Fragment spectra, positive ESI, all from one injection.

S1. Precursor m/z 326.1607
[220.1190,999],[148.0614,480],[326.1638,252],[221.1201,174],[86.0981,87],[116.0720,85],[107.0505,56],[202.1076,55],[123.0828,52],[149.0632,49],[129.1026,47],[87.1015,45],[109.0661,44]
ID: No formula scored well. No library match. RT 141 s.

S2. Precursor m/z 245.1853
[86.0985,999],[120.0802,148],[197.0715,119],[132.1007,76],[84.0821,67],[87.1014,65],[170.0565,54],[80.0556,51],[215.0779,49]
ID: Ion formula C12H25N2O3+; adduct and structure open. This scan alone may not settle the call. Much of the strong signal is not assigned to this ion. RT 145 s.

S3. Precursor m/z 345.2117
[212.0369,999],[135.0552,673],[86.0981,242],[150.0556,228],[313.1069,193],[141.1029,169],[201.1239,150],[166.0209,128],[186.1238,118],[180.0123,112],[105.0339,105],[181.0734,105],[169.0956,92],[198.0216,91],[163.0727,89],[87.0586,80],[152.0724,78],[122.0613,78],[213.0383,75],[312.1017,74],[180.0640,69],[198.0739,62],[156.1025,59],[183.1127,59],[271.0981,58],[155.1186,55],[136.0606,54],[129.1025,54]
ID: Ion formula C15H29N4O5+; adduct and structure open. This scan alone may not settle the call. Much of the strong signal is not assigned to this ion. RT 148 s.

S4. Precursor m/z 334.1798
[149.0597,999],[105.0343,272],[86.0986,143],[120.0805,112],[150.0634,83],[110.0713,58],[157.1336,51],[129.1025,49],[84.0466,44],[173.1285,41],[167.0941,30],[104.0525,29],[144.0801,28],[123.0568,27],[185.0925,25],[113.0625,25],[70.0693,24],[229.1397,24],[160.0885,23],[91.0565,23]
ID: Low-mass fragments fit 157.1336 C8H17N2O+, 120.0805 C8H10N+, 110.0713 C5H8N3+. No formula scored well. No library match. RT 157 s.

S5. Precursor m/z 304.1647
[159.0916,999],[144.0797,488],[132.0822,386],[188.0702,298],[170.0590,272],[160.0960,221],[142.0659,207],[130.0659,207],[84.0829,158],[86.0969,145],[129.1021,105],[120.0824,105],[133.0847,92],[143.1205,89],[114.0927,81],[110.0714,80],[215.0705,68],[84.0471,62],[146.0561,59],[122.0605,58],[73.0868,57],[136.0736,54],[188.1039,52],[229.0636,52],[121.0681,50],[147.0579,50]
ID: Tentatively tryptophylvaline, CC(C)C(NC(=O)C(N)Cc1c[nH]c2ccccc12)C(=O)O or a related isomer (C16H21N3O3, [M+H]+). RT 161 s.
Chance of each structure for C16H21N3O3 [M+H]+: 69% tryptophylvaline, CC(C)C(NC(=O)C(N)Cc1c[nH]c2ccccc12)C(=O)O | 31% not listed
Peaks: 86.0969 C5H12N+ | 110.0714 C5H8N3+ (C11H14O3 lost) | 122.0605 C7H8NO+ (C9H14N2O2 lost) | 129.1021 C6H13N2O+ (C10H9NO2 lost) | 130.0659 C9H8N+ (C7H14N2O3 lost) | 142.0659 C10H8N+ (C6H14N2O3 lost) | 146.0561 C4H8N3O3+ (C12H14 lost) | 159.0916 C10H11N2+ (C6H11NO3 lost) | 188.0702 C11H10NO2+ (C5H12N2O lost) | 188.1039 C7H14N3O3+ (C9H8 lost) | 215.0705 C13H11O3+ (C3H11N3 lost)

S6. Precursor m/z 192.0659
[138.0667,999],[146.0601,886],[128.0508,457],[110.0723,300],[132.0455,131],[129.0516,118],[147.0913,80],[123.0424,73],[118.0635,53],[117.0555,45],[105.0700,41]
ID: [M+H]+ of C10H9NO3, probably (2-oxo-2,3-dihydro-1H-indol-3-yl)acetic acid, O=C(O)CC1C(O)=Nc2ccccc21. Likely class: Indoles and derivatives. RT 162 s.
Chance of each structure for C10H9NO3 [M+H]+: 74% (2-oxo-2,3-dihydro-1H-indol-3-yl)acetic acid, O=C(O)CC1C(O)=Nc2ccccc21 | 5% 3-hydroxy-3,4-dihydro-1H-1-benzazepine-2,5-dione, O=C1CC(O)C(=O)Nc2ccccc21 | 21% not listed
Peaks: 105.0700 C8H9+ (C2HNO3 lost) | 138.0667 C8H10O2+• | 146.0601 C9H8NO+ (CH2O2 lost)

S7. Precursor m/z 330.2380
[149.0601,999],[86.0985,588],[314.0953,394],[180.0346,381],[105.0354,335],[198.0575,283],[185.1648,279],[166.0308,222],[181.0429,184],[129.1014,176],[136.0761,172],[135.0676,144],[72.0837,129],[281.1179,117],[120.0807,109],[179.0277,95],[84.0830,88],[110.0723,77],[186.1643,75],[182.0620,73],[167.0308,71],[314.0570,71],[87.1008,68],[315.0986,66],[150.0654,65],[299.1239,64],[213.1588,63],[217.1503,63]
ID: Ion formula C16H32N3O4+; adduct and structure open. This scan alone may not settle the call. Much of the strong signal is not assigned to this ion. RT 171 s.

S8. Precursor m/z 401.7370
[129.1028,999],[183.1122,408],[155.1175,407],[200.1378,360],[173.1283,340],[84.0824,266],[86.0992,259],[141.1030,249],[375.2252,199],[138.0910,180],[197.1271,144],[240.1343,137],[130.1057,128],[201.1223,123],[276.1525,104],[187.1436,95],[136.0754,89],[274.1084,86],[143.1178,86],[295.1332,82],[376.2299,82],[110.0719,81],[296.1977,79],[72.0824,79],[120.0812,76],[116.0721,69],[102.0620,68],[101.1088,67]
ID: Low-mass fragments fit 141.1030 C7H13N2O+, 129.1028 C6H13N2O+, 120.0812 C8H10N+. No formula scored well. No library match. RT 171 s.

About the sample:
Source: Homo sapiens
Instrument: maXis
Preparation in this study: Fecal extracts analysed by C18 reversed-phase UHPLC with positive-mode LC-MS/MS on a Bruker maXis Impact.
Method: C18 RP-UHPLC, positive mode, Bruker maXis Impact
Treatment: ketone supplementation with ketogenic diet
Time: post supplementation
Material: feces
Project: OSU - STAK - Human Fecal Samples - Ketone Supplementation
Tags: fecal, ketone, human
